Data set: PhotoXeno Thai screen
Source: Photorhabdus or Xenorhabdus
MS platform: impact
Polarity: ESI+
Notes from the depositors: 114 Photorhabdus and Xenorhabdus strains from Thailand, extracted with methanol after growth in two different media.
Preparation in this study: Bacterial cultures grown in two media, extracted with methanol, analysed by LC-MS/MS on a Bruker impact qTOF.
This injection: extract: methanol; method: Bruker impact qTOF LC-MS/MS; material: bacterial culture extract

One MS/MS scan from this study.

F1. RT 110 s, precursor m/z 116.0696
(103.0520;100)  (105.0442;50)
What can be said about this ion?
Best ion formula, uncertain: C5H10NO2+. Possibly formed in the source.
